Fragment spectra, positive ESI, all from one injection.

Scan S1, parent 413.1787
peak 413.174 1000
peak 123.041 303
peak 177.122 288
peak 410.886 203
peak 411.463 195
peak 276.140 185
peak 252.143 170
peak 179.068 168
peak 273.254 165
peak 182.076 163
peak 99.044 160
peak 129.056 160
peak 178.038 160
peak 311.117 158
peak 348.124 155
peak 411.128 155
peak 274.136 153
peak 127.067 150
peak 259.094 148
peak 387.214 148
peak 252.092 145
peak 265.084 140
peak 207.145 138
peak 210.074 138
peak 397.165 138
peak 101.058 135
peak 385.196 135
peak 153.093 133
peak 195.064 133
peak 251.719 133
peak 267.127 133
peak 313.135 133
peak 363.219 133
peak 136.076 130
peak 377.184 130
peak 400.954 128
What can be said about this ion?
Tentative composition C18H30NaO9+. Another ion of the same compound would help confirm this. RT = 3.7 min

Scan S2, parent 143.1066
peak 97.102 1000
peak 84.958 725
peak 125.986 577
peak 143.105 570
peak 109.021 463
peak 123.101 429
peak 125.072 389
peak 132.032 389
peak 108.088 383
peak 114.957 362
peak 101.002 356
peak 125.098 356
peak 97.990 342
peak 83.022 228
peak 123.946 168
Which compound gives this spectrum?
Ion formula C8H15O2+; adduct and structure open. Much of the strong signal is not assigned to this ion. RT = 3.4 min

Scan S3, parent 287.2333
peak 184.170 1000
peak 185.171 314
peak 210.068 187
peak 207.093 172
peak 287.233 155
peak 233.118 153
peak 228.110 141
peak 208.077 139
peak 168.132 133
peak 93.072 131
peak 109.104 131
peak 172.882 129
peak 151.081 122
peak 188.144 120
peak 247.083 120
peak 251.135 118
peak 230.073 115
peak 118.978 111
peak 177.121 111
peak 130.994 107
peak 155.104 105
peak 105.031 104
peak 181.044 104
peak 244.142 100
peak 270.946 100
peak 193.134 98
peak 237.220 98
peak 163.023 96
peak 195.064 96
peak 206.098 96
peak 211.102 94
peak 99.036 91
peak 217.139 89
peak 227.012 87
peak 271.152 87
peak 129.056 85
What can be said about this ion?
Tentative composition C15H31N2O3+. Much of the strong signal is not assigned to this ion. RT = 3.3 min

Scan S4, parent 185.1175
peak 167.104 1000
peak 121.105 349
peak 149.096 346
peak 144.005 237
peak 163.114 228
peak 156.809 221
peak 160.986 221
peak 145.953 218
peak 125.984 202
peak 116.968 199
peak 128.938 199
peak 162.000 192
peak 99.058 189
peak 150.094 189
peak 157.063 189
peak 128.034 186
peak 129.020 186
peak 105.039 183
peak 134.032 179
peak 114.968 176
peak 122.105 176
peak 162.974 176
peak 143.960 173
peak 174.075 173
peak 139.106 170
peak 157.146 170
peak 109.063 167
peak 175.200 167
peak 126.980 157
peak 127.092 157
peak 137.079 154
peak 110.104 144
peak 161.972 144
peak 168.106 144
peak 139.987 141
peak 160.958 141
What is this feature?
Ion formula C10H17O3+; adduct and structure open. A better scan would help confirm this. Much of the strong signal is not assigned to this ion. RT = 3.3 min

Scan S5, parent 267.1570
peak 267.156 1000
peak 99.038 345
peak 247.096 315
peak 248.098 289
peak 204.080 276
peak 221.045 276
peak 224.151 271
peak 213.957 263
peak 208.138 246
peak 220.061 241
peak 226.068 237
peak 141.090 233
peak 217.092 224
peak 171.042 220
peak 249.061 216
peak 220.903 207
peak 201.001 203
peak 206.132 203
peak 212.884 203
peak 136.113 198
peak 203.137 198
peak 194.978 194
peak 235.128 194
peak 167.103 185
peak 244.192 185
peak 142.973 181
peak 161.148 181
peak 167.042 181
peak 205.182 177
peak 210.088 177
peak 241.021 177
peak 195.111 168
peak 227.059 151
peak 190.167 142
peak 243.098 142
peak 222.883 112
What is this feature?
Tentative composition C15H23O4+. A better scan would help confirm this. Much of the strong signal is not assigned to this ion. RT = 3.6 min

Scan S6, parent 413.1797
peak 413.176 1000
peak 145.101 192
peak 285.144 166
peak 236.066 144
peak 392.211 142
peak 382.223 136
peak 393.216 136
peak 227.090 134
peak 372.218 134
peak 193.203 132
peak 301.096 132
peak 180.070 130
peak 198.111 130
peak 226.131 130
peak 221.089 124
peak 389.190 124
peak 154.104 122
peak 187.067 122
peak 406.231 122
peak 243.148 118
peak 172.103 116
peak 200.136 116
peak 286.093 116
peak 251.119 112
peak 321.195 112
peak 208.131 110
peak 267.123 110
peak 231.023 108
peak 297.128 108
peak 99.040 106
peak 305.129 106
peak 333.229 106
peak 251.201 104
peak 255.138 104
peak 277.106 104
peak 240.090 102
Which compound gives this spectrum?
Tentative composition C18H30NaO9+. Another ion of the same compound would help confirm this. RT = 3.8 min

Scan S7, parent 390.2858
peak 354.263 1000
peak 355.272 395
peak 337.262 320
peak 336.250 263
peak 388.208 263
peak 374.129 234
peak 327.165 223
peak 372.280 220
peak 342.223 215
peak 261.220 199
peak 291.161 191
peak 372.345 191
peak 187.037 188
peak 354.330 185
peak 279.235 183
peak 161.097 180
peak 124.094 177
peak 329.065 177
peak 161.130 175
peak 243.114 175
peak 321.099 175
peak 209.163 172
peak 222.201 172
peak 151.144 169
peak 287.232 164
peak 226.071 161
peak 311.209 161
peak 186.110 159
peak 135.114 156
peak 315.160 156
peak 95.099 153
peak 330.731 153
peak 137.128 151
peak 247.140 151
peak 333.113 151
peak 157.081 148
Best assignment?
Tentative composition C20H40NO6+. A better scan would help confirm this. Much of the strong signal is not assigned to this ion. RT = 3.9 min

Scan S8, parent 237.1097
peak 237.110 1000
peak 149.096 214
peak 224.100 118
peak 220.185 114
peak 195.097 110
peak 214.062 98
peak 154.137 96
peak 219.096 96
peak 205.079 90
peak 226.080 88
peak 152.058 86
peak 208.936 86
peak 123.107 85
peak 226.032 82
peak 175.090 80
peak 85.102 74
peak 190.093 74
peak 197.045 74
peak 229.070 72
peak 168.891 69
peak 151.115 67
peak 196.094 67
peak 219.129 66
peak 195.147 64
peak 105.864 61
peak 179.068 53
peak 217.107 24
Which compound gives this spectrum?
Tentative composition C11H18NaO4+. Another ion of the same compound would help confirm this. RT = 3.8 min

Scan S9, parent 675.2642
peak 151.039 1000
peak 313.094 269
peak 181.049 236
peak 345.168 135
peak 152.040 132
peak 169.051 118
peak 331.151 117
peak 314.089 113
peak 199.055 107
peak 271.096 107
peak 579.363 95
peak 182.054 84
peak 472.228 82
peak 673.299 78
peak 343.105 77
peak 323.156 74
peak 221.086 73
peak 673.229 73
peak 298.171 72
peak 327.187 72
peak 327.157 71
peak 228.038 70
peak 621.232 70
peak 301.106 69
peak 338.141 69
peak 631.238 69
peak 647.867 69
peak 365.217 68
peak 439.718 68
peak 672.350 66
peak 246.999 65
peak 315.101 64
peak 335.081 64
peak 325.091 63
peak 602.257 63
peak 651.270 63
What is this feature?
Tentative composition C34H43O14+. RT = 3.6 min.
Peaks: 631.238 C32H39O13+ (loss of C2H4O); 621.232 C34H37O11+ (loss of 3 H2O); 365.217 C17H33O8+; 345.168 C20H25O5+; 343.105 C15H19O9+; 335.081 C9H19O13+; 327.157 C20H23O4+; 325.091 C15H17O8+; 313.094 C14H17O8+; 301.106 C17H17O5+; 271.096 C16H15O4+; 181.049 C9H9O4+; 169.051 C8H9O4+; 151.039 C8H7O3+
Possible structures for C34H42O14 [M+H]+ (probability): COc1cc(CC(CO)C(CO)Cc2ccc(OC3OC(COC(=O)c4ccc(O)c(OC)c4)C(O)C(O)C3O)c(OC)c2)ccc1O 0.29; COc1ccc(C(=O)OCC2OC(Oc3ccc(CC(CO)C(CO)Cc4ccc(O)c(OC)c4)cc3OC)C(O)C(O)C2O)c(O)c1 (in silico) 0.03; not listed 0.68

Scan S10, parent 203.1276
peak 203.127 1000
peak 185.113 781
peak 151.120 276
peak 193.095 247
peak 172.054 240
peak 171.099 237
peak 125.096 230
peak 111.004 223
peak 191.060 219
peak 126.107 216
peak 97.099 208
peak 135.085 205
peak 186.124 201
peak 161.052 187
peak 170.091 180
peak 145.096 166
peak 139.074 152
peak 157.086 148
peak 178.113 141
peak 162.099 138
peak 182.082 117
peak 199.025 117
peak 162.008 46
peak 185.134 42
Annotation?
Tentative composition C10H19O4+. RT = 4.0 min

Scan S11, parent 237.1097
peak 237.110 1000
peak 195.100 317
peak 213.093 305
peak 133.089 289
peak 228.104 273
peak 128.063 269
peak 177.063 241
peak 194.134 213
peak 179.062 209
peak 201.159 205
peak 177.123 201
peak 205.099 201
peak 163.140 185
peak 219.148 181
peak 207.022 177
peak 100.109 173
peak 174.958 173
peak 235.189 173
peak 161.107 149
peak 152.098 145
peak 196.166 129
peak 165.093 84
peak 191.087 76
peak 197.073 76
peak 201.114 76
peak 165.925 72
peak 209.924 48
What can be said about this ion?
Tentative composition C11H18NaO4+. Another ion of the same compound would help confirm this. Much of the strong signal is not assigned to this ion. RT = 3.9 min

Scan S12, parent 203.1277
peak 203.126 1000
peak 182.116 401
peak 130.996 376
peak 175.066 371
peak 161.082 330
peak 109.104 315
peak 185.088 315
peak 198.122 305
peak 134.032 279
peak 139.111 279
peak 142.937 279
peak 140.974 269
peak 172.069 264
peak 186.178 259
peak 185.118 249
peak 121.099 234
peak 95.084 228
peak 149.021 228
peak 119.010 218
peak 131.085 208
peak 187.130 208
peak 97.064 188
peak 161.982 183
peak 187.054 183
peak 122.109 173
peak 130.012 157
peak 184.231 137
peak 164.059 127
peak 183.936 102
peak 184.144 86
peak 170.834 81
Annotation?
Tentative composition C10H19O4+. Much of the strong signal is not assigned to this ion. RT = 3.7 min

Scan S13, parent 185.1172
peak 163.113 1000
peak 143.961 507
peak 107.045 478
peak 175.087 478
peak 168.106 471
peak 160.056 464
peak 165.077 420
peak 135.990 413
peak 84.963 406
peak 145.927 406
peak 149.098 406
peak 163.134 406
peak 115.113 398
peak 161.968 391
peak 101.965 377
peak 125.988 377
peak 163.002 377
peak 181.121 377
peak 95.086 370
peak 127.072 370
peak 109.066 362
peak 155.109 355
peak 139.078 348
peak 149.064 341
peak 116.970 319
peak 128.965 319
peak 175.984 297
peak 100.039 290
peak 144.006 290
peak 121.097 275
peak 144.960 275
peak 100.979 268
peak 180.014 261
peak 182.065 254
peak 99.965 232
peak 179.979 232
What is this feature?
Tentative composition C10H17O3+. A better scan would help confirm this. Much of the strong signal is not assigned to this ion. RT = 3.7 min

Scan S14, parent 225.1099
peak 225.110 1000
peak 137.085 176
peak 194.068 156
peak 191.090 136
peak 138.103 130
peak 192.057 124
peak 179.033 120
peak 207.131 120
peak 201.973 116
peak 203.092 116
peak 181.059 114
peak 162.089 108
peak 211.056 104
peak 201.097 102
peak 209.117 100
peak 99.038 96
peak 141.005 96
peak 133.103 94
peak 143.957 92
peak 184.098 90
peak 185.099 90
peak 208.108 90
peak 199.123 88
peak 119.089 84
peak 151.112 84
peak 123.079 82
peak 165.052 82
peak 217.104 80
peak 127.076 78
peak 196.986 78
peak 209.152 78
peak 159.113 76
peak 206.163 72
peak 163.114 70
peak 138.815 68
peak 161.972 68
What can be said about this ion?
Tentative composition C10H18NaO4+. Another ion of the same compound would help confirm this. Much of the strong signal is not assigned to this ion. RT = 3.6 min

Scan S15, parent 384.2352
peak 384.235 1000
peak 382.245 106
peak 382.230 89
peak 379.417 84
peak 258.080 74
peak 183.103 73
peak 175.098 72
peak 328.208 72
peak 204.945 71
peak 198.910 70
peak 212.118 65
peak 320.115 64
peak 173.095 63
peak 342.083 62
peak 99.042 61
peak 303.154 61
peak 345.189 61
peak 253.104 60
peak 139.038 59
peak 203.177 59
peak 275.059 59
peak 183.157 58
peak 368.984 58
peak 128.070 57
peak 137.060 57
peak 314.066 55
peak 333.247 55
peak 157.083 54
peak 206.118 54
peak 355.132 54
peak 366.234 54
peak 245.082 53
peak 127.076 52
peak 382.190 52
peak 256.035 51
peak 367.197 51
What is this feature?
Tentative composition C18H35NNaO6+. Another ion of the same compound would help confirm this. RT = 3.3 min

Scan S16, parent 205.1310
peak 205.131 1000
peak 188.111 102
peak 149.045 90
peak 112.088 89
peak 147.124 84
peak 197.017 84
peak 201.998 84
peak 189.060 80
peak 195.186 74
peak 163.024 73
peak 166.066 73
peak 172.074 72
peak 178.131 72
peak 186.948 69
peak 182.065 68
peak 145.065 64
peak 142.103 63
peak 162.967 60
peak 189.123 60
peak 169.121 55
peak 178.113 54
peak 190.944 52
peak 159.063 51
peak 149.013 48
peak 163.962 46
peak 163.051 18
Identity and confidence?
Tentative composition C10H18N2NaO+. Another ion of the same compound would help confirm this. RT = 3.3 min

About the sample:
Organism or sample type: Homo sapiens
Acquired on: maXis
Material: hand skin swab
Time: 4 months after first collection (Time2)
Method: maXis Impact, ESI positive
Extract: ethanol-water (1:1)
Title: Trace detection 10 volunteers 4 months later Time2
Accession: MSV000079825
